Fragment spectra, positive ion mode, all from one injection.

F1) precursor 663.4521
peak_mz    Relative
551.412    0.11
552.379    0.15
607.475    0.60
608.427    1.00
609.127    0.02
Ion formula C42H64O4P+; adduct and structure open. A better scan would help confirm this. Eluted at 21.0 min.

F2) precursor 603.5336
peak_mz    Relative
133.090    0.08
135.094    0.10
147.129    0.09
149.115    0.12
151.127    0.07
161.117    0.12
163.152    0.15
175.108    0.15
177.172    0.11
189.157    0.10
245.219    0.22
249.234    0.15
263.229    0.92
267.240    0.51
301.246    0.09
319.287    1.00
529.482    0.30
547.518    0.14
Ion formula C39H71O4+; adduct and structure open. A better scan would help confirm this. Eluted at 21.1 min.

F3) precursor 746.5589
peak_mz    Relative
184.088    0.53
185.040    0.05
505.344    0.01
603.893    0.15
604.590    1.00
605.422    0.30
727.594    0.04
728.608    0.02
Tentative composition C41H79NO8P+. What was isolated is the M+2 isotope of that ion. Eluted at 21.1 min.

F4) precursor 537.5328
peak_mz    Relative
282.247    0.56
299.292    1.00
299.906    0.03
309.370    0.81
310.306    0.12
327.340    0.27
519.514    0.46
Tentative composition C34H69N2O2+. A better scan would help confirm this. Eluted at 21.2 min.

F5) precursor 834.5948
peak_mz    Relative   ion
146.982    0.45       C2H5NaO4P+
184.073    0.11
469.270    0.01
491.253    0.04
528.344    0.01
550.329    0.01
629.551    0.23
630.555    0.05
651.532    1.00
652.536    0.24
775.525    0.55       C43H77NaO8P+
776.530    0.14
834.599    0.31       precursor
Tentative composition C46H86NNaO8P+. Class: Glycerophospholipids. Eluted at 21.3 min.

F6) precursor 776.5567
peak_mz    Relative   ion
184.065    0.01
294.320    0.03
385.287    0.32       C22H42O3P+
392.270    1.00
635.646    0.02
651.524    0.03
652.527    0.04
758.522    0.16       C45H75O7P+•
Tentative composition C45H79NO7P+. A better scan would help confirm this. Eluted at 21.3 min.

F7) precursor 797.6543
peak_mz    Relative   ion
184.038    1.00       C4H11NO5P+
185.014    0.05
186.048    0.03
528.378    0.02
737.548    0.03
738.573    0.04
755.508    0.02
779.675    0.18
[M+H]+ of SM 41:3;O2, C46H89N2O6P. A better scan would help confirm this. Eluted at 21.3 min.

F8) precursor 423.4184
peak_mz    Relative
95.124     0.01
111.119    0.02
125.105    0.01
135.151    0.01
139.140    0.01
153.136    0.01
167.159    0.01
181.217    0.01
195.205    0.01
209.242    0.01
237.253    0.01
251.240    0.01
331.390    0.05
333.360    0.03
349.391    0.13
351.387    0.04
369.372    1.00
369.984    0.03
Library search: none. Tentative formulas, best first: C28H55O2+ (score 0.13, explains 27%). Eluted at 21.5 min.

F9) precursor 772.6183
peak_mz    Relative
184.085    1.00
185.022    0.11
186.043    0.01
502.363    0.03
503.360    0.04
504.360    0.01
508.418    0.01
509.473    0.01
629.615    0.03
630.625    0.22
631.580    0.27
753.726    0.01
Tentative composition C44H87NO7P+. A better scan would help confirm this. Eluted at 21.6 min.

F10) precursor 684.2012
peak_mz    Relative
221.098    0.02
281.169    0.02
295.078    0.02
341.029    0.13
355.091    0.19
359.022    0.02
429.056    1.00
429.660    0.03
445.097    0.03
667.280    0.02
Reads as siloxane background ion. A better scan would help confirm this. Eluted at 21.6 min.

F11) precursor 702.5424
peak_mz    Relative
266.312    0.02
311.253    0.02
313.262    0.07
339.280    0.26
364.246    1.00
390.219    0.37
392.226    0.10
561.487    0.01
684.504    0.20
Tentative composition C39H77NO7P+. Eluted at 21.6 min.

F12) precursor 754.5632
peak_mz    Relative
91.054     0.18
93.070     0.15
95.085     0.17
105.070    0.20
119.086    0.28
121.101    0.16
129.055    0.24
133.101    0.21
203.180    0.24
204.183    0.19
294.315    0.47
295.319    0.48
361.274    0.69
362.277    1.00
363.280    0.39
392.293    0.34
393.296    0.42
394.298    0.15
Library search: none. No confident formula. By mass alone: 133.101 C10H13+, 129.055 C6H9O3+, 121.101 C9H13+, 119.086 C9H11+, 105.070 C8H9+, 95.085 C7H11+, 93.070 C7H9+, 91.054 C7H7+. Eluted at 21.7 min.

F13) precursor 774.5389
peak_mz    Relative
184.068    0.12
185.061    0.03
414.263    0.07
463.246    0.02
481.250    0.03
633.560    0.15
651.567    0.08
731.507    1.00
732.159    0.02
Tentative composition C43H78NNaO7P+. A better scan would help confirm this. Some main peaks are unassigned, so the spectrum may be mixed. Eluted at 21.7 min.

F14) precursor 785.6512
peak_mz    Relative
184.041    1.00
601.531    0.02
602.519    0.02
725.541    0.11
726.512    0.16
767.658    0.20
Tentative composition C45H90N2O6P+. A better scan would help confirm this. Eluted at 21.8 min.

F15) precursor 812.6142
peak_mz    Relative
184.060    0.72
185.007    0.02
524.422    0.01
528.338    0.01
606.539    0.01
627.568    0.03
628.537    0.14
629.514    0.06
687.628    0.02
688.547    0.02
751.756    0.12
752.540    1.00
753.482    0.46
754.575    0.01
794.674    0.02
Ion formula C46H87NO8P+; adduct and structure open. A better scan would help confirm this. Eluted at 21.8 min.

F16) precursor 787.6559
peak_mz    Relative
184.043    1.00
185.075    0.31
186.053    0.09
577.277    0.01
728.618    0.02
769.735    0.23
Tentative composition C45H90N2O6P+. What was isolated is the M+2 isotope of that ion. Eluted at 21.8 min.

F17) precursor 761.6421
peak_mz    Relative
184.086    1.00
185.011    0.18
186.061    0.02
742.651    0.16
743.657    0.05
A weak lead: SM 38:1;O2, C43H87N2O6P, [M+H]+. What was isolated is the M+2 isotope of that ion. Eluted at 21.8 min.

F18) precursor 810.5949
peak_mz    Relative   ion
95.085     0.01
97.101     0.01
109.101    0.01
146.982    1.00       C2H5NaO4P+
184.073    0.07
265.252    0.02
267.269    0.01
467.253    0.06       C23H41NaO6P+
469.269    0.02
504.343    0.01
506.358    0.01
605.550    0.56
627.531    0.85       C39H72NaO4+
751.523    0.28       C41H77NaO8P+
810.597    0.13       precursor
Ion formula C44H86NNaO8P+; adduct and structure open. A better scan would help confirm this. Eluted at 21.8 min.

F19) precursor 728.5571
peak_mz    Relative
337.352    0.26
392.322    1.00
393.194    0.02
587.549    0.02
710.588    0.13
Tentative composition C41H79NO7P+. Eluted at 21.9 min.

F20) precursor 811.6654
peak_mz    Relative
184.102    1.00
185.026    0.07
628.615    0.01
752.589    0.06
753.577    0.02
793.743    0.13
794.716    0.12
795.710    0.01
Probably SM 42:3;O2, C47H91N2O6P, as [M+H]+. A better scan would help confirm this. Eluted at 22.0 min.

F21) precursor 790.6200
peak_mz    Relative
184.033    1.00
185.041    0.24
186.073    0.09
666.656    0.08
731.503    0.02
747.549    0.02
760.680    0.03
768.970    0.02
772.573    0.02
Tentative composition C44H87NO8P+. What was isolated is the M+2 isotope of that ion. Eluted at 22.0 min.

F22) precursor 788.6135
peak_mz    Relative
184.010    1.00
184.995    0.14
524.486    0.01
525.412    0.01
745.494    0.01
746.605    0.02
Tentative composition C44H87NO8P+. Eluted at 22.1 min.

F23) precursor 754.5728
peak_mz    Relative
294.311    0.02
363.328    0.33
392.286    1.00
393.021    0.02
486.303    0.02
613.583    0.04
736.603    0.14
Ion formula C43H81NO7P+; adduct and structure open. A better scan would help confirm this. Eluted at 22.3 min.

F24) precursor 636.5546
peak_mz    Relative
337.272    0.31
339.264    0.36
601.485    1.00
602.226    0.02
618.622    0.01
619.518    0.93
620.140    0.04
Tentative composition C39H74NO5+. Some main peaks are unassigned, so the spectrum may be mixed. Eluted at 22.3 min.

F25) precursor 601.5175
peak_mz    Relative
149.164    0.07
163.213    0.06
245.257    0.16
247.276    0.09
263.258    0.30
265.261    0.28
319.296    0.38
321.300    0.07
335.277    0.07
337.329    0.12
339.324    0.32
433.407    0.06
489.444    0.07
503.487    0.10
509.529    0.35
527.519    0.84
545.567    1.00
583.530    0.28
Tentative composition C39H69O4+. A better scan would help confirm this. Eluted at 22.3 min.

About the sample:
Source: Homo sapiens
Study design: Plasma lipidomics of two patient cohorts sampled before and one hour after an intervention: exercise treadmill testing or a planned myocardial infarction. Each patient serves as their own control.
Material: plasma
Extract: modified Folch chloroform/methanol
Method: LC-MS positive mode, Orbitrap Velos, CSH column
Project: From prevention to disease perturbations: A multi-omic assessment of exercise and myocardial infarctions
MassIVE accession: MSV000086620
